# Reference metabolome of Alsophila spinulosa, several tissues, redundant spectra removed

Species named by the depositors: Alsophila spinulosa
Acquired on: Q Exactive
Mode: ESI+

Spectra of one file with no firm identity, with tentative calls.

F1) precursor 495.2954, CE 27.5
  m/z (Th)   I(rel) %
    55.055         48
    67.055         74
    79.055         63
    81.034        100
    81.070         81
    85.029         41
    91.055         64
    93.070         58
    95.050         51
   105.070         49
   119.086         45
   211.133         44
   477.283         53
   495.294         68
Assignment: Best ion formula, uncertain: C27H43O8+. (p = 0.83).
Assigned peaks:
m/z 55.055 C4H7+
m/z 67.055 C5H7+
m/z 79.055 C6H7+
m/z 81.034 C5H5O+
m/z 81.070 C6H9+
m/z 85.029 C4H5O2+
m/z 91.055 C7H7+
m/z 93.070 C7H9+
m/z 95.050 C6H7O+
m/z 105.070 C8H9+
m/z 119.086 C9H11+
m/z 211.133 C12H19O3+
m/z 477.283 C27H41O7+ (H2O lost)
m/z 495.294 precursor

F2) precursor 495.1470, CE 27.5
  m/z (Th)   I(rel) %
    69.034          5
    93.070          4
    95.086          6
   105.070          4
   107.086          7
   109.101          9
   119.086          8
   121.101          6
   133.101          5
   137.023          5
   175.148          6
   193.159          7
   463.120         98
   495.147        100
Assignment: Precursor loses CH4O to 463.120. Candidate ion formulas, none certain: C21H28NaO12+ (score 0.69, explains 88%); C18H27N2O14+ (score 0.15, explains 88%). Top candidate: [M+Na]+ of C21H28O12. Under C21H28NaO12+: main product ions: 463.120 C20H24NaO11+, 193.159 C13H21O+, 175.148 C13H19+, 137.023 C7H5O3+, 133.101 C10H13+, 121.101 C9H13+, 119.086 C9H11+, 109.101 C8H13+, 107.086 C8H11+, 105.070 C8H9+, 95.086 C7H11+, 93.070 C7H9+, 69.034 C4H5O+. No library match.

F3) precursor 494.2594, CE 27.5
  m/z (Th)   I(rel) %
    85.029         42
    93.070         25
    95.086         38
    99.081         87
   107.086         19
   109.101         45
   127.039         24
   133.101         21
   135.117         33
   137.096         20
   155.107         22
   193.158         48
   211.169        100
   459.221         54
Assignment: C22H40NO11+; most likely C22H36O11 as [M+NH4]+. No structure assigned. (p = 0.84).
Assigned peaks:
m/z 85.029 C4H5O2+
m/z 93.070 C7H9+
m/z 95.086 C7H11+
m/z 99.081 C6H11O+
m/z 107.086 C8H11+
m/z 109.101 C8H13+
m/z 127.039 C6H7O3+
m/z 133.101 C10H13+
m/z 135.117 C10H15+
m/z 137.096 C9H13O+
m/z 155.107 C9H15O2+
m/z 193.158 C13H21O+
m/z 211.169 C13H23O2+
m/z 459.221 C22H35O10+ (H2O + NH3 lost)

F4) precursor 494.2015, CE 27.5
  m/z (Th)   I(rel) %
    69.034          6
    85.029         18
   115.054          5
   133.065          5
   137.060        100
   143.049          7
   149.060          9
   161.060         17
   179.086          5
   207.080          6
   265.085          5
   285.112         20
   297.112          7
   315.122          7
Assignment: Best ion formula, uncertain: C24H32NO10+. (p = 0.89).
Assigned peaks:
m/z 69.034 C4H5O+
m/z 85.029 C4H5O2+
m/z 115.054 C9H7+
m/z 133.065 C9H9O+
m/z 137.060 C8H9O2+
m/z 143.049 C10H7O+
m/z 149.060 C9H9O2+
m/z 161.060 C10H9O2+
m/z 179.086 C14H11+
m/z 207.080 C15H11O+
m/z 265.085 C17H13O3+
m/z 285.112 C17H17O4+
m/z 297.112 C18H17O4+

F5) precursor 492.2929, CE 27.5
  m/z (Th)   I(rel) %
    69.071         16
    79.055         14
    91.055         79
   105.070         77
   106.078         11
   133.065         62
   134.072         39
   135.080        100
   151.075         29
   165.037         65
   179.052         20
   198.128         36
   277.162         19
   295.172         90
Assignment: Fragments with one fitting formula: 135.080 C9H11O+, 105.070 C8H9+, 91.055 C7H7+, 79.055 C6H7+. Often a marker: 91.055 (benzyl or tropylium); isomers are possible. Candidate ion formulas, none certain: C31H42NO2S+ (score 0.13, explains 93%). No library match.

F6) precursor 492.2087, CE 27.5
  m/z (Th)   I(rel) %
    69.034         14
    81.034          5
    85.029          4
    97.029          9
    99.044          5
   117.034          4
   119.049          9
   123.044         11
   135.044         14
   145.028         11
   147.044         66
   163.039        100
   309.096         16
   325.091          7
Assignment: Fragments with one fitting formula: 123.044 C7H7O2+, 97.029 C5H5O2+, 81.034 C5H5O+. No confident formula. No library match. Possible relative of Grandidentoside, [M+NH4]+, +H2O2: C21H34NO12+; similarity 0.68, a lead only.

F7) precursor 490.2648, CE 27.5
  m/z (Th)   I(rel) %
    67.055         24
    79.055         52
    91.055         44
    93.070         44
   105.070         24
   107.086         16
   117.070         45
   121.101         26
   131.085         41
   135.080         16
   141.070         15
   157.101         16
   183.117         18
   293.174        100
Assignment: Best ion formula, uncertain: C23H40NO10+. (p = 0.81).
Assigned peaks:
m/z 67.055 C5H7+
m/z 79.055 C6H7+
m/z 91.055 C7H7+
m/z 93.070 C7H9+
m/z 105.070 C8H9+
m/z 107.086 C8H11+
m/z 117.070 C9H9+
m/z 121.101 C9H13+
m/z 131.085 C10H11+
m/z 135.080 C9H11O+
m/z 141.070 C11H9+
m/z 157.101 C12H13+
m/z 183.117 C14H15+
m/z 293.174 C17H25O4+

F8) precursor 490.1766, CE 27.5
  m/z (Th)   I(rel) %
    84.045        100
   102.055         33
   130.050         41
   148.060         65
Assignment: Fragments with one fitting formula: 148.060 C5H10NO4+, 130.050 C5H8NO3+, 102.055 C4H8NO2+, 84.045 C4H6NO+. Often a marker: 84.045 (glutamate or glutamine fragment); isomers are possible. No confident formula. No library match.
